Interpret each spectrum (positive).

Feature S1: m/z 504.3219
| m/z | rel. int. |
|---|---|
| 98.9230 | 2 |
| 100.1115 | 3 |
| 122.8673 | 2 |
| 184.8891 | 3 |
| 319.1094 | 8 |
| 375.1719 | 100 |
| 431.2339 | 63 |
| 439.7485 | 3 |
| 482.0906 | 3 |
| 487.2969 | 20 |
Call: Ion formula probably C29H47NO4P+. Retention 1059 s.
Annotated peaks: m/z 319.1094 C17H20O4P+; m/z 375.1719 C21H28O4P+; m/z 431.2339 C25H36O4P+ (C4H11N lost); m/z 487.2969 C29H44O4P+ (NH3 lost)
Chance of each structure for C29H43O4P [M+NH4]+: CC(C)(C)c1cc2c(c(C(C)(C)C)c1)OP(=O)(O)Oc1c(cc(C(C)(C)C)cc1C(C)(C)C)C2: 0.47; something else: 0.53

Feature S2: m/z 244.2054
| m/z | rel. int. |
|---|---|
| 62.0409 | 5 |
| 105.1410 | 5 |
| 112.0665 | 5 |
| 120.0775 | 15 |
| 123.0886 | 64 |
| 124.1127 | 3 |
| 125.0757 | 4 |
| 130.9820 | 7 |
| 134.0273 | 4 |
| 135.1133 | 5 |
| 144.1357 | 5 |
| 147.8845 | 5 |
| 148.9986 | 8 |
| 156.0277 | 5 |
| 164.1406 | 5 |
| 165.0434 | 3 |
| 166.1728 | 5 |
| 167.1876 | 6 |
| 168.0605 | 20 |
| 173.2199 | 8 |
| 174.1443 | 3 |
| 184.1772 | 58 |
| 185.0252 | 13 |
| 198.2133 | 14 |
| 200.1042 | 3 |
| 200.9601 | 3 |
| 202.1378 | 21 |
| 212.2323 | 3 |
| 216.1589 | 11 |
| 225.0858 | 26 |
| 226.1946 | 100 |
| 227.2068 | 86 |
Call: Losses from the precursor: H2O to 226.1946. No formula scored well. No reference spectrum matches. Retention 1092 s.

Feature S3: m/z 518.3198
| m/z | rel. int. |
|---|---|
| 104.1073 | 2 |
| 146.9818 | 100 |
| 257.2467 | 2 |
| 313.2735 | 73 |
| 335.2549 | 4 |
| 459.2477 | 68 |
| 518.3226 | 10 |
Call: Tentatively the lipid LPC 16:0 (C24H50NO7P, [M+Na]+). Retention 1087 s.
Annotated peaks: m/z 146.9818 C2H5NaO4P+; m/z 313.2735 C19H37O3+; m/z 459.2477 C21H41NaO7P+ (C3H9N lost); m/z 518.3226 C24H50NNaO7P+ precursor

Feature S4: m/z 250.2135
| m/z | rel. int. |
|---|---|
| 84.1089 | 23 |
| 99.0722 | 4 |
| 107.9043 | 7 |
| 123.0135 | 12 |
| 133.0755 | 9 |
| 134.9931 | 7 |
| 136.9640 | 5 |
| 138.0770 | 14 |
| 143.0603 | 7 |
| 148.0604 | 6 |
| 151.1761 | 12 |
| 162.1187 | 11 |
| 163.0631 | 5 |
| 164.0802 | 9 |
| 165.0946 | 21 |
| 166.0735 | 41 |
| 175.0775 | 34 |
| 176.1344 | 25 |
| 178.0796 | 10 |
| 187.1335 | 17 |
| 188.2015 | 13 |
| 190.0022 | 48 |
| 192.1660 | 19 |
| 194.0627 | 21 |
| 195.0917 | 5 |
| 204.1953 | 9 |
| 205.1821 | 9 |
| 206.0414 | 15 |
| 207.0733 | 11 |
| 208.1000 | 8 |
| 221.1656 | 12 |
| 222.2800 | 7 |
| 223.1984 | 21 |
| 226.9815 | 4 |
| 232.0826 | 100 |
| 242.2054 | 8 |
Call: No formula scored well. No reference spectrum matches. Retention 1079 s.

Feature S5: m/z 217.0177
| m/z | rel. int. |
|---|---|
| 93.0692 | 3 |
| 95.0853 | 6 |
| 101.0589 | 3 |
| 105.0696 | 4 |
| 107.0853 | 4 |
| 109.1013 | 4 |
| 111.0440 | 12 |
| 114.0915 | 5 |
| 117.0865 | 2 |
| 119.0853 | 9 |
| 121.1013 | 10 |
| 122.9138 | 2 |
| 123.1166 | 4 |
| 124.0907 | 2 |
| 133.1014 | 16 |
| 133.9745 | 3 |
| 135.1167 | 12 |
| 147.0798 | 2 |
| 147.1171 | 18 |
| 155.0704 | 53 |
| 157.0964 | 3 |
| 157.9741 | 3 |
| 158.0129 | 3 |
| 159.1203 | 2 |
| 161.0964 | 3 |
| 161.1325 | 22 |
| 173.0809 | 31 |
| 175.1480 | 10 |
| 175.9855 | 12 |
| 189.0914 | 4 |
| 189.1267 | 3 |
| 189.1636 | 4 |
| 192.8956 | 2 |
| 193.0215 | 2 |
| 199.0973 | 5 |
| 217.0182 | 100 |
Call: By mass alone: 111.0440 C6H7O2+. No formula scored well. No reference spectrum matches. Retention 1052 s.

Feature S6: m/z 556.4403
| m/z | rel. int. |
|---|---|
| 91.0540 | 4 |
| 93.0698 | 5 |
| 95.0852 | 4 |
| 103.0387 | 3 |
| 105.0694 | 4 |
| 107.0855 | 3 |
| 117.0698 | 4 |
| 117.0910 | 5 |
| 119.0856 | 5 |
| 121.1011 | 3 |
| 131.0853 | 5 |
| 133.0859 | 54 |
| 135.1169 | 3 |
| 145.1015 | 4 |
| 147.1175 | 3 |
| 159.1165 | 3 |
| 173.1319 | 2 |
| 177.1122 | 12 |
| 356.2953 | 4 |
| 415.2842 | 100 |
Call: Composition C28H62NO9+; not identified further. Some main peaks are unassigned, so the spectrum may be mixed. Retention 1098 s.

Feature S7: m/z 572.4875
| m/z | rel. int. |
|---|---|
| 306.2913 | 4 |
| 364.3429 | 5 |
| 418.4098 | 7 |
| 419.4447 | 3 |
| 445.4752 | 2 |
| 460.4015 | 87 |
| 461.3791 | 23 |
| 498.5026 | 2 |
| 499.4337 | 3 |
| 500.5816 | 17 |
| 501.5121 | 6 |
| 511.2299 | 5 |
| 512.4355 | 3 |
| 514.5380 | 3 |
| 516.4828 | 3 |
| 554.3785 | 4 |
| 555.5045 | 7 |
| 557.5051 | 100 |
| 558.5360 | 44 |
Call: Ion formula probably C33H66NO6+. This scan alone may not settle the call. Retention 1071 s.

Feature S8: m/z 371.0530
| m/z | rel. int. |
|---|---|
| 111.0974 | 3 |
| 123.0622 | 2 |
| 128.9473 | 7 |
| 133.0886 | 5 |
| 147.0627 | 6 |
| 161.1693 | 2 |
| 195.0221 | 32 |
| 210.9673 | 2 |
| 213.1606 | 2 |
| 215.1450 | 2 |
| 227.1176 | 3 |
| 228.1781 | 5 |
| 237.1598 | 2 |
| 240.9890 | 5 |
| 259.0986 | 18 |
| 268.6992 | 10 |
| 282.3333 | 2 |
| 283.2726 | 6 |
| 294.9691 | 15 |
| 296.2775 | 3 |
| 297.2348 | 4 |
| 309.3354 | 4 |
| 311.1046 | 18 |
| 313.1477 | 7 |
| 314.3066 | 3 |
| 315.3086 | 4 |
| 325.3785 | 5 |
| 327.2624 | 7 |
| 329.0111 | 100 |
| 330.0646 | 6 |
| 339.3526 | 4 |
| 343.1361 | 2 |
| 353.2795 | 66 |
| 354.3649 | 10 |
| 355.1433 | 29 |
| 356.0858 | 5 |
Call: Reads as metal adduct ion. This scan alone may not settle the call. Retention 1055 s.

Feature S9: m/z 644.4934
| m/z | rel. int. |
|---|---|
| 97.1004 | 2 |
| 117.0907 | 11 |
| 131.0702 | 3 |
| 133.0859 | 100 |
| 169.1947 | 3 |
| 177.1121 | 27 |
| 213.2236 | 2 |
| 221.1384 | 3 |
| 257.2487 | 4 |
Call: [M+NH4]+ of C32H66O11; a weak lead is CCCCCCCCCCCCOCCOCCOCCOCCOCCOCCOCCOCCOCCOCCO or something close to it. Likely class: Organooxygen compounds. Retention 1060 s.
Annotated peaks: m/z 117.0907 C6H13O2+; m/z 133.0859 C6H13O3+; m/z 177.1121 C8H17O4+; m/z 257.2487 C16H33O2+
Chance of each structure for C32H66O11 [M+NH4]+: CCCCCCCCCCCCOCCOCCOCCOCCOCCOCCOCCOCCOCCOCCO: 0.69; something else: 0.31

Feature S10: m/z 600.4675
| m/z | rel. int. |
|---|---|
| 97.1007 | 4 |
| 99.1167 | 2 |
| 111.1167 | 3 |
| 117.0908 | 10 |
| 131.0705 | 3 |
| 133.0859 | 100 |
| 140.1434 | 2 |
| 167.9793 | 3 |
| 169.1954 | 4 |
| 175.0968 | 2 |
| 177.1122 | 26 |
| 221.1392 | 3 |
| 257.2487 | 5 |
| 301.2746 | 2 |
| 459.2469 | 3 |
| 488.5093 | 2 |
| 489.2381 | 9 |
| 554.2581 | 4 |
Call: Likely Polidocanol, CCCCCCCCCCCCOCCOCCOCCOCCOCCOCCOCCOCCOCCO or a close isomer (C30H62O10, [M+NH4]+). Likely class: Organooxygen compounds. Retention 1079 s.
Annotated peaks: m/z 117.0908 C6H13O2+; m/z 133.0859 C6H13O3+; m/z 169.1954 C12H25+; m/z 177.1122 C8H17O4+; m/z 257.2487 C16H33O2+
Chance of each structure for C30H62O10 [M+NH4]+: Polidocanol, CCCCCCCCCCCCOCCOCCOCCOCCOCCOCCOCCOCCOCCO: 0.88; something else: 0.12

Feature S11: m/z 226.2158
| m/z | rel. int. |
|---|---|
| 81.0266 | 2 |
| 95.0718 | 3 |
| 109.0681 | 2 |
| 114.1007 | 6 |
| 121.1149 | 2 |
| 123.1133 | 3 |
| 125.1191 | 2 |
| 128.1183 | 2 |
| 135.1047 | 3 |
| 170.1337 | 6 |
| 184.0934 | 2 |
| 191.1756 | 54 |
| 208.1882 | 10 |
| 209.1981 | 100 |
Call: Composition C14H28NO+; not identified further. This scan alone may not settle the call. Some main peaks are unassigned, so the spectrum may be mixed. Retention 1089 s.

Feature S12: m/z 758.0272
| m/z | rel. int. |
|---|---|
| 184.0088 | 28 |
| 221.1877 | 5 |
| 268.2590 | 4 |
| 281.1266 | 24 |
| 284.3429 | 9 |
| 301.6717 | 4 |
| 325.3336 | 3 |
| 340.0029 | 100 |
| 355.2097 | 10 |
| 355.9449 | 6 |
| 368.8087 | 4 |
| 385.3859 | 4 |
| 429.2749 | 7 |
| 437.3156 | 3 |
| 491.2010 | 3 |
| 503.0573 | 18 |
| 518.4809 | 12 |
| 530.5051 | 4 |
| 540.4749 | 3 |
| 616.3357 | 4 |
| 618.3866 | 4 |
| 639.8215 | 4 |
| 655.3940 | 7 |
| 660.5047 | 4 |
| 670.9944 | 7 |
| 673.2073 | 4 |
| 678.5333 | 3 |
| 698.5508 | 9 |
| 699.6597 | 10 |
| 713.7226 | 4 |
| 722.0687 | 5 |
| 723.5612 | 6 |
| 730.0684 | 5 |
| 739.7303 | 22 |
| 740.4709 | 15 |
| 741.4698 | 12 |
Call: Reads as siloxane background ion. This scan alone may not settle the call. Retention 1085 s.

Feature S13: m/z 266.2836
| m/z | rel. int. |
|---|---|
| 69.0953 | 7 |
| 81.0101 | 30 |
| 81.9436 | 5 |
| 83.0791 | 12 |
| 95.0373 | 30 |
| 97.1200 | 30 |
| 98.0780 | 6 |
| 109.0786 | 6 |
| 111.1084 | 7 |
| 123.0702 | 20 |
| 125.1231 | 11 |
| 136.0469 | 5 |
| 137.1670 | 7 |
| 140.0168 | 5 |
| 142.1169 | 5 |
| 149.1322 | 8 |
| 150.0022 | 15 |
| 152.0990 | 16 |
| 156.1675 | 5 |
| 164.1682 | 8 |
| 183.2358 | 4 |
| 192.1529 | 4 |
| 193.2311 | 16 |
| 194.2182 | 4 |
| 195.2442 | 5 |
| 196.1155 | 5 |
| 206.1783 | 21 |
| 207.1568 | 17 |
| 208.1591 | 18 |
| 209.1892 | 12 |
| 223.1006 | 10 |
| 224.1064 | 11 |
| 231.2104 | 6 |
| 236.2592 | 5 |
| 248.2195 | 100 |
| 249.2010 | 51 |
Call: Ion formula probably C18H36N+. Some main peaks are unassigned, so the spectrum may be mixed. Retention 1074 s.

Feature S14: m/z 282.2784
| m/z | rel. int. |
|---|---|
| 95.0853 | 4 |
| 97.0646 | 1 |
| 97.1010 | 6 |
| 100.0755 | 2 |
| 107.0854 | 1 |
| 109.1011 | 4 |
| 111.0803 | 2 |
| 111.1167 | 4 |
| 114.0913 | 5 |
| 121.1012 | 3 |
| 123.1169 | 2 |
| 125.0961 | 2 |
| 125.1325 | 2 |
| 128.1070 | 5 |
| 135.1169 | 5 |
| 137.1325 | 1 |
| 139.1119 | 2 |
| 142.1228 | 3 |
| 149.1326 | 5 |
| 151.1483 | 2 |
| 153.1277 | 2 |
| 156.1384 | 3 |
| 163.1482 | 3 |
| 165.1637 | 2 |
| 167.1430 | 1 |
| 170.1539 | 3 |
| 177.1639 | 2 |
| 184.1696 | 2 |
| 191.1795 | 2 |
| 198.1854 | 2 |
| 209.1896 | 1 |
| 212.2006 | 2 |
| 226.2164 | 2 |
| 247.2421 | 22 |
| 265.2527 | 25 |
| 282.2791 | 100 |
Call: Tentatively the lipid FA 18:1 amide (C18H35NO, [M+H]+). Retention 1077 s.
Annotated peaks: m/z 95.0853 C7H11+; m/z 97.0646 C6H9O+; m/z 97.1010 C7H13+; m/z 100.0755 C5H10NO+; m/z 107.0854 C8H11+; m/z 109.1011 C8H13+; m/z 111.0803 C7H11O+; m/z 111.1167 C8H15+; m/z 114.0913 C6H12NO+; m/z 121.1012 C9H13+; m/z 123.1169 C9H15+; m/z 125.0961 C8H13O+; m/z 125.1325 C9H17+; m/z 128.1070 C7H14NO+; m/z 135.1169 C10H15+; m/z 137.1325 C10H17+; m/z 139.1119 C9H15O+; m/z 142.1228 C8H16NO+; m/z 149.1326 C11H17+; m/z 151.1483 C11H19+; m/z 153.1277 C10H17O+; m/z 156.1384 C9H18NO+; m/z 165.1637 C12H21+; m/z 167.1430 C11H19O+; m/z 170.1539 C10H20NO+; m/z 184.1696 C11H22NO+ (C7H14 lost); m/z 198.1854 C12H24NO+ (C6H12 lost); m/z 209.1896 C14H25O+ (C4H11N lost); m/z 212.2006 C13H26NO+ (C5H10 lost); m/z 226.2164 C14H28NO+ (C4H8 lost); m/z 247.2421 C18H31+ (H2O + NH3 lost); m/z 265.2527 C18H33O+ (NH3 lost); m/z 282.2791 C18H36NO+ precursor

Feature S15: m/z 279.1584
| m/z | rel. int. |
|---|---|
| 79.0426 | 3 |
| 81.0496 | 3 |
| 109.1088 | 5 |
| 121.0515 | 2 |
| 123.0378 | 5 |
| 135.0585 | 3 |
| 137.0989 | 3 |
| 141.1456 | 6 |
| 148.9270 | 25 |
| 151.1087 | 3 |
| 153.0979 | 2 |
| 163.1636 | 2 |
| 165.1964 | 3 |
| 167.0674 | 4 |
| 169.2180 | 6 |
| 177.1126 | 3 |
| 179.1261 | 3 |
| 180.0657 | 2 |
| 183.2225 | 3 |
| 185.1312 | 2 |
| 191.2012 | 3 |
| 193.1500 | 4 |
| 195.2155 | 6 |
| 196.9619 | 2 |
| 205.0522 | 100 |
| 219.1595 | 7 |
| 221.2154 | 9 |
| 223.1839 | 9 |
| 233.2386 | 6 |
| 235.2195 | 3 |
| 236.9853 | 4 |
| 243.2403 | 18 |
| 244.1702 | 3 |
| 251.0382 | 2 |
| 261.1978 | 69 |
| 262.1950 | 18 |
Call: Ion formula probably C16H23O4+. This scan alone may not settle the call. Some main peaks are unassigned, so the spectrum may be mixed. Retention 1062 s.

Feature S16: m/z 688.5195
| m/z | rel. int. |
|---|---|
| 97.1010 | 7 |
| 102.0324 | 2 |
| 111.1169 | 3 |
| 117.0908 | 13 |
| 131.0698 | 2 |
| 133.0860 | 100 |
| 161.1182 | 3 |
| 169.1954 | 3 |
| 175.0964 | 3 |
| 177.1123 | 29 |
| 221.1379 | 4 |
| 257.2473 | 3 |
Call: [M+NH4]+ of C34H70O12; a weak lead is CCCCCCCCCCCCOCCOCCOCCOCCOCCOCCOCCOCCOCCOCCOCCO or something close to it. Likely class: Organooxygen compounds. Retention 1055 s.
Annotated peaks: m/z 97.1010 C7H13+; m/z 117.0908 C6H13O2+; m/z 133.0860 C6H13O3+; m/z 177.1123 C8H17O4+
Chance of each structure for C34H70O12 [M+NH4]+: CCCCCCCCCCCCOCCOCCOCCOCCOCCOCCOCCOCCOCCOCCOCCO: 0.69; something else: 0.31

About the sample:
Sample origin: Homo sapiens
Mass spectrometer: LTQ Orbitrap Velos
Method: lipidomics, positive mode
Material: Calu-3 2B4 cells
Time: 3 hours
Treatment: icMERS-CoV infection
Data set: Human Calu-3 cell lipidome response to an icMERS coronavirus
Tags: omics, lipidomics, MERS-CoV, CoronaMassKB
